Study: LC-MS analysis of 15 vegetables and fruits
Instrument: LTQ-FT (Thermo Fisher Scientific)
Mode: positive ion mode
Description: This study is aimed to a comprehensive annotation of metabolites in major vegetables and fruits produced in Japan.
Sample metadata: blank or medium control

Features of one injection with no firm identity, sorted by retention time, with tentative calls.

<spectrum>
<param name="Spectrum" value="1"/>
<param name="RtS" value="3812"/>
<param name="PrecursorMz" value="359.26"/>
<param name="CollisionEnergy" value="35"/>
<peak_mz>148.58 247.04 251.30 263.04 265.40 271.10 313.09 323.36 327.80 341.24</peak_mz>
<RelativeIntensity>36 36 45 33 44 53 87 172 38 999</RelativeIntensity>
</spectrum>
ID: Ion formula probably C23H35O3+. This spectrum alone may not be enough to confirm it.

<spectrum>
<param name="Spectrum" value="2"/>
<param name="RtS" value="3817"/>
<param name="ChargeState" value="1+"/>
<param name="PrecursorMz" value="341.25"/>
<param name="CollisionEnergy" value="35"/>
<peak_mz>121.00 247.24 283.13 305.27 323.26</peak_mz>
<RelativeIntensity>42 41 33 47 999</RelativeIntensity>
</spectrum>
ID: Ion formula probably C23H33O2+. This spectrum alone may not be enough to confirm it.

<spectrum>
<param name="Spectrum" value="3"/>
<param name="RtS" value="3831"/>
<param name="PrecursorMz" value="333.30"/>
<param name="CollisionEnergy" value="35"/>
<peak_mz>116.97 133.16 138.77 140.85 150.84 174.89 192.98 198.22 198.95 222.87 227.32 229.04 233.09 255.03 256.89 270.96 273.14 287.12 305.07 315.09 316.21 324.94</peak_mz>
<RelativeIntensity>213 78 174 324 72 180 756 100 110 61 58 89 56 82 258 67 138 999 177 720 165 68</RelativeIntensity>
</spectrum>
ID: Ion formula probably C19H41O4+. This spectrum alone may not be enough to confirm it.

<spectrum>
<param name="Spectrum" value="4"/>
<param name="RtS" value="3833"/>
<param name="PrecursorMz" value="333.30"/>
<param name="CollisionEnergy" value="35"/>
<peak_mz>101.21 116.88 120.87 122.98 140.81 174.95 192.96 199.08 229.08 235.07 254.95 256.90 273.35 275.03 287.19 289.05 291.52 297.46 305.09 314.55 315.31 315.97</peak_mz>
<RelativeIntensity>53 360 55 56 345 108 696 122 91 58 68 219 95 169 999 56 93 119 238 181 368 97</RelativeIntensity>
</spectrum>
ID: Ion formula probably C19H41O4+. This spectrum alone may not be enough to confirm it.

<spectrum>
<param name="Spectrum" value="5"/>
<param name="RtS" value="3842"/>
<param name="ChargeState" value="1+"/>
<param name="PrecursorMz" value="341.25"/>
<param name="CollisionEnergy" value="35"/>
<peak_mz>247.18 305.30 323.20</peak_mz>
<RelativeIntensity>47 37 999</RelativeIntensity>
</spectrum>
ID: Ion formula probably C23H33O2+. This spectrum alone may not be enough to confirm it.

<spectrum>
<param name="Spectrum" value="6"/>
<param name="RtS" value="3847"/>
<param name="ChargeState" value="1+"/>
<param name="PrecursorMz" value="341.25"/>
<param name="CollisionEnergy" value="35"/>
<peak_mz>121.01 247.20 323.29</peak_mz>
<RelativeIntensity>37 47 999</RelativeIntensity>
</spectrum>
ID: Ion formula probably C23H33O2+. This spectrum alone may not be enough to confirm it.

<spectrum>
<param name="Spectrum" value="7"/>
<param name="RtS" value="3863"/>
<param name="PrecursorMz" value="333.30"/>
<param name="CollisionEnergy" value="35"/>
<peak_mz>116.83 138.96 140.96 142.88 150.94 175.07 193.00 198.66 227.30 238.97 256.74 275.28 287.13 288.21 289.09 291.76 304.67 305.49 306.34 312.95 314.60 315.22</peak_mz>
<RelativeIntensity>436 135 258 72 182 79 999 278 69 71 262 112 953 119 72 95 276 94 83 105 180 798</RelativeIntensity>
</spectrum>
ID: Ion formula probably C19H41O4+. This spectrum alone may not be enough to confirm it.

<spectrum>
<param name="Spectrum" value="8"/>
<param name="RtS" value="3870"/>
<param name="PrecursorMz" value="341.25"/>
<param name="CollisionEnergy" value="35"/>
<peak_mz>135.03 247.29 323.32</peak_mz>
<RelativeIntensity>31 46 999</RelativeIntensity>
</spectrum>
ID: Ion formula probably C23H33O2+. This spectrum alone may not be enough to confirm it.
